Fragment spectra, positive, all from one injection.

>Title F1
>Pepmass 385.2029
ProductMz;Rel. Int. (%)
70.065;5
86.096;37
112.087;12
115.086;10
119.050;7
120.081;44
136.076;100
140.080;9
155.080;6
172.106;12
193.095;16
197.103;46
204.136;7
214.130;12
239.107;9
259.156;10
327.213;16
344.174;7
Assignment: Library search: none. Formula: undetermined. By mass alone: 115.086 C5H11N2O+, 86.096 C5H12N+, 70.065 C4H8N+. Often a marker: 86.096 (leucine or isoleucine immonium); isomers are possible. It comes off at 183 s.

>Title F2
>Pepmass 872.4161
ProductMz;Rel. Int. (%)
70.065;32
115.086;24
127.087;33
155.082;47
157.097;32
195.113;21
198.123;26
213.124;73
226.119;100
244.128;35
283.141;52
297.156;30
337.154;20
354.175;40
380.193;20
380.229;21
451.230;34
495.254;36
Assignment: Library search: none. Formula: undetermined. By mass alone: 115.086 C5H11N2O+, 70.065 C4H8N+. Often a marker: 70.065 (proline immonium); isomers are possible. It comes off at 185 s.

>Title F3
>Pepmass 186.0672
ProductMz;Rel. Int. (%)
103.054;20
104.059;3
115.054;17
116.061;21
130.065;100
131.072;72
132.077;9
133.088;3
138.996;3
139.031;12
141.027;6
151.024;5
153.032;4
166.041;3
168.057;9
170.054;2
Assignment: Tentative composition C9H13ClNO+. This ion alone may not settle the call. It comes off at 218 s.

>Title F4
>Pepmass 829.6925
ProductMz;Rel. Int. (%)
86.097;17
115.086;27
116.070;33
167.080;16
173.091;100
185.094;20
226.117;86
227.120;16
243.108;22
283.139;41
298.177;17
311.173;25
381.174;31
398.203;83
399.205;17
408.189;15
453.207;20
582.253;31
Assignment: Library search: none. Formula: undetermined. By mass alone: 116.070 C5H10NO2+, 115.086 C5H11N2O+, 86.097 C5H12N+. Often a marker: 86.097 (leucine or isoleucine immonium); isomers are possible. It comes off at 218 s.

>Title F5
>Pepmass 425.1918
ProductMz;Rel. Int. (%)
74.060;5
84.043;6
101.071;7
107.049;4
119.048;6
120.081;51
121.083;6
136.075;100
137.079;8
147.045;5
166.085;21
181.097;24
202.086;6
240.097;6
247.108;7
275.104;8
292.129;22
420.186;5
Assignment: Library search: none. Tentative formulas, best first: C19H26N6NaO4+ (score 0.41, explains 97%); C20H29N2O8+ (score 0.15, explains 89%). By mass alone: 101.071 C4H9N2O+. It comes off at 203 s.

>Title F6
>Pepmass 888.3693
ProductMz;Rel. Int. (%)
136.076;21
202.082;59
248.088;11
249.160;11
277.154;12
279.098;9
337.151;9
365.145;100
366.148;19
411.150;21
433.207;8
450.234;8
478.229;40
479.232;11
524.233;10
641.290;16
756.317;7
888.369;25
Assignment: Likely formula C39H53N9O15 ([M+H]+, ion C39H54N9O15+). Estimated probability 0.83. It comes off at 181 s.
Fragment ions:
- 136.076 C8H10NO+
- 888.369 precursor
Structure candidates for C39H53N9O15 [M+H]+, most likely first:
- 15% CC(C)CC(NC(=O)C(Cc1ccc(O)cc1)NC(=O)C(CC(N)=O)NC(=O)C(N)CO)C(=O)NC(Cc1ccc(O)cc1)C(=O)NC(CC(=O)O)C(=O)NC(CC(N)=O)C(=O)O (in silico)
- 85% something else

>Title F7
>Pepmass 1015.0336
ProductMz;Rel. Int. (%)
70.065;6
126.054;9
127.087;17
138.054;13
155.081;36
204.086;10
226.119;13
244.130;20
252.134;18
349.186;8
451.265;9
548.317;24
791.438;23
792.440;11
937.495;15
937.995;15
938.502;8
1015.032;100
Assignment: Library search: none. Formula: undetermined. By mass alone: 70.065 C4H8N+. Often a marker: 70.065 (proline immonium); isomers are possible. It comes off at 180 s.

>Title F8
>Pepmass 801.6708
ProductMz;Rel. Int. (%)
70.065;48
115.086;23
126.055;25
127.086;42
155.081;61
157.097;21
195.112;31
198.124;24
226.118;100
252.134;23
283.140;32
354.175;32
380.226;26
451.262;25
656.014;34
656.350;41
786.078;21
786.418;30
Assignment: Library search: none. Formula: undetermined. By mass alone: 115.086 C5H11N2O+, 70.065 C4H8N+. Often a marker: 70.065 (proline immonium); isomers are possible. It comes off at 180 s.

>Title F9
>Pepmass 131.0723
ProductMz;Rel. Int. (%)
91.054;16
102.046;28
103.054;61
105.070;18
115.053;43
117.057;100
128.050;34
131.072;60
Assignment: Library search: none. Formula: undetermined. By mass alone: 91.054 C7H7+. Often a marker: 91.054 (benzyl or tropylium); isomers are possible. It comes off at 219 s.

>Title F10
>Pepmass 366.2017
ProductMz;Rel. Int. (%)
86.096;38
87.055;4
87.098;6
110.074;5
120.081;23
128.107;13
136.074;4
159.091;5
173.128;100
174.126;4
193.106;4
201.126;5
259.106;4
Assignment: Tentatively Ser-Leu-Phe, CC(C)CC(NC(=O)C(N)CO)C(=O)NC(Cc1ccccc1)C(=O)O or a related isomer (C18H27N3O5, [M+H]+). Likely class: Polypeptides. Estimated probability 0.53. It comes off at 206 s.
Fragment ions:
- 86.096 C5H12N+
- 120.081 C8H10N+
- 128.107 C7H14NO+
- 159.091 C10H11N2+
- 173.128 C8H17N2O2+
Structure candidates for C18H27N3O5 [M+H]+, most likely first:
- 26% Ser-Leu-Phe, CC(C)CC(NC(=O)C(N)CO)C(=O)NC(Cc1ccccc1)C(=O)O
- 7% Ser-Ile-Phe, CCC(C)C(NC(=O)C(N)CO)C(=O)NC(Cc1ccccc1)C(=O)O
- 67% something else

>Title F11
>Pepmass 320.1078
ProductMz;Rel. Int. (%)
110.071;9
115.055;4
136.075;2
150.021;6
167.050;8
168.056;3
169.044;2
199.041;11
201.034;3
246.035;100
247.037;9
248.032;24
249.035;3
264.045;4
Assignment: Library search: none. Tentative formulas, best first: C15H18N3O3S+ (score 0.08, explains 79%). It comes off at 201 s.

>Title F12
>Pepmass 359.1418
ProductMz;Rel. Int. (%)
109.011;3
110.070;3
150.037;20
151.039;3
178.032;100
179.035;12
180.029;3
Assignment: Tentatively CNCCN1C(=O)C(O)C(c2ccc(OC)cc2)Sc2ccccc21 or a related isomer (C19H22N2O3S, [M+H]+). Likely class: Benzothiazepines. Estimated probability 0.51. It comes off at 208 s.
Fragment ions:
- 150.037 C8H8NS+
- 178.032 C9H8NOS+
Structure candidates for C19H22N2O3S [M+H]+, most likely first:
- 31% CNCCN1C(=O)C(O)C(c2ccc(OC)cc2)Sc2ccccc21
- 24% Deacetyl-O-demethyldiltiazem, CN(C)CCN1C(=O)C(O)C(c2ccc(O)cc2)Sc2ccccc21
- 45% something else

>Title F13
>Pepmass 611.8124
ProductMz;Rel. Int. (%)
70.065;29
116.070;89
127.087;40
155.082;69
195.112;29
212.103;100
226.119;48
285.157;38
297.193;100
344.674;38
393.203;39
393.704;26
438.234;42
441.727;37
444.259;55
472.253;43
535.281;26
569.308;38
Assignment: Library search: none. Formula: undetermined. By mass alone: 116.070 C5H10NO2+, 70.065 C4H8N+. Often a marker: 70.065 (proline immonium); isomers are possible. It comes off at 224 s.

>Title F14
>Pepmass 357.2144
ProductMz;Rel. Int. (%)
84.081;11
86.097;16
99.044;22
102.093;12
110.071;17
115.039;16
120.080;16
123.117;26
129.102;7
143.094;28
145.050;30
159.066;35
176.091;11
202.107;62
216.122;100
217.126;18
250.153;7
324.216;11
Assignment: Probably not a sample metabolite as such: magnesium adduct ion, MgC17H34N2O2Cl+. Estimated probability 0.51. It comes off at 214 s.

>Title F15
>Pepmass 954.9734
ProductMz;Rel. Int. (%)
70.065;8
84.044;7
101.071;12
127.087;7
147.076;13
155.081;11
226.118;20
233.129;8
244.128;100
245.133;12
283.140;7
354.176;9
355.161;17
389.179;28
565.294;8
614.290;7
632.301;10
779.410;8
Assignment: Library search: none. Formula: undetermined. By mass alone: 101.071 C4H9N2O+, 84.044 C4H6NO+, 70.065 C4H8N+. It comes off at 213 s.

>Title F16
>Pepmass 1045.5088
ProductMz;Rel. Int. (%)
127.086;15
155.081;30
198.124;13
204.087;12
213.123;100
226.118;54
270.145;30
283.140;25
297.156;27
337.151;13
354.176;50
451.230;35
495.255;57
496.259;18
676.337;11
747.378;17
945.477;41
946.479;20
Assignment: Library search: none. Formula: undetermined. It comes off at 183 s.

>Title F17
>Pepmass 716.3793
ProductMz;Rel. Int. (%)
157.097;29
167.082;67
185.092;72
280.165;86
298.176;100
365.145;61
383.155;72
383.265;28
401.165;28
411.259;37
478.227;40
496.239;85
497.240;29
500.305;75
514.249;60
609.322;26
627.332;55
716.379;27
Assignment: Likely formula C31H53N7O12 ([M+H]+, ion C31H54N7O12+). Estimated probability 0.82. It comes off at 197 s.
Fragment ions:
- 157.097 C7H13N2O2+
- 167.082 C8H11N2O2+
- 185.092 C8H13N2O3+
- 280.165 C14H22N3O3+
- 609.322 C28H45N6O9+
- 627.332 C28H47N6O10+
- 716.379 precursor

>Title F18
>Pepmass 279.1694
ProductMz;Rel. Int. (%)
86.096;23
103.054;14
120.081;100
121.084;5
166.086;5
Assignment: Tentatively H-Phe-Leu-OH, CC(C)CC(NC(=O)C(N)Cc1ccccc1)C(=O)O or a related isomer (C15H22N2O3, [M+H]+). Estimated probability 0.55. It comes off at 191 s.
Fragment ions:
- 86.096 C5H12N+
- 103.054 C8H7+
- 120.081 C8H10N+
- 166.086 C9H12NO2+

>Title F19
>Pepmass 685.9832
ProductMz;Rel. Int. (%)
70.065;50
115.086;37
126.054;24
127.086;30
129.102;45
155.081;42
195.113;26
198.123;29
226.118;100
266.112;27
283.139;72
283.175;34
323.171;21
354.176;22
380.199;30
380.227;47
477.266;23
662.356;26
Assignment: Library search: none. Formula: undetermined. By mass alone: 115.086 C5H11N2O+, 70.065 C4H8N+. Often a marker: 70.065 (proline immonium); isomers are possible. It comes off at 192 s.

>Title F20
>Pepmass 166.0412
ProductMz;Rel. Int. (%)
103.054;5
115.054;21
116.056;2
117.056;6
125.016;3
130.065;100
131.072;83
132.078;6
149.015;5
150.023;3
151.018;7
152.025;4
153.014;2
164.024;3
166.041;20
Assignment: Tentative composition C9H9ClN+. May be an in-source fragment. Estimated probability 0.79. It comes off at 193 s.
Fragment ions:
- 103.054 C8H7+
- 115.054 C9H7+
- 130.065 C9H8N+
- 149.015 C9H6Cl+
- 166.041 precursor

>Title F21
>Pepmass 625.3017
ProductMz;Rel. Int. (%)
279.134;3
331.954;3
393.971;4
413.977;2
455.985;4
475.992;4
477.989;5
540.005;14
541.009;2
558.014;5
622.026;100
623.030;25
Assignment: Tentative composition C29H45N4O11+. This scan alone may not settle the call. Some main peaks are unassigned, so the spectrum may be mixed. It comes off at 214 s.

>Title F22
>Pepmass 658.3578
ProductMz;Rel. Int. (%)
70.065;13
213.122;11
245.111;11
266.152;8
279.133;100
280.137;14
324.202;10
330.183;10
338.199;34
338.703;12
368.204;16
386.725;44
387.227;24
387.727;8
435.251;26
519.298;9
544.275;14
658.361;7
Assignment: Tentative composition C32H48N7O8+. This spectrum alone may not be enough to confirm it. Estimated probability 0.54. It comes off at 198 s.
Fragment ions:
- 70.065 C4H8N+
- 245.111 C5H17N4O7+
- 544.275 C27H38N5O7+
- 658.361 precursor

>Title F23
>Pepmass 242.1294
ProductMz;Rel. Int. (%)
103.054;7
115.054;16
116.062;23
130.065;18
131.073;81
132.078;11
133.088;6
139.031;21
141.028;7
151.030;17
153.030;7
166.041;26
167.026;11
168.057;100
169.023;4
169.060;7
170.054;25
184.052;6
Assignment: [M+H]+ of C13H20ClNO; best candidate, uncertain: threo-Dihydrobupropion, CC(NC(C)(C)C)C(O)c1cccc(Cl)c1. It comes off at 219 s.

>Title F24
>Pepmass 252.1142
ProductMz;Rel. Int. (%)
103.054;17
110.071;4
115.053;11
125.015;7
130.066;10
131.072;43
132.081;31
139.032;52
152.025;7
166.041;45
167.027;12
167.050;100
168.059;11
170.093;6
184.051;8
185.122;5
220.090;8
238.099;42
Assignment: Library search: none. Tentative formulas, best first: C14H19ClNO+ (score 0.31, explains 92%). By mass alone: 130.066 C9H8N+. It comes off at 198 s.

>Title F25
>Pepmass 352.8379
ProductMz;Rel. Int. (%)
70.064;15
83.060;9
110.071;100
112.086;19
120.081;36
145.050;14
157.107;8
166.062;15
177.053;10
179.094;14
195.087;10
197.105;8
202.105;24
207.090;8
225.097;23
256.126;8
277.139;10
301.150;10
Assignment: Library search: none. Formula: undetermined. By mass alone: 120.081 C8H10N+, 70.064 C4H8N+. Often a marker: 120.081 (phenylalanine immonium); isomers are possible. It comes off at 199 s.

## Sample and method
Species: Homo sapiens
MS platform: maXis
Study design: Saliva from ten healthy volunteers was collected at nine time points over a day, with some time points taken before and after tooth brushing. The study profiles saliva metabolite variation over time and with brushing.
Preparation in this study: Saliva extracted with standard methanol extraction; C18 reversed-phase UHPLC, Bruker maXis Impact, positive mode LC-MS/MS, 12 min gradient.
Time: time point 3
Material: saliva
Method: Vials
Extract: methanol
Data set: SEED - Saliva Metabolomics
MassIVE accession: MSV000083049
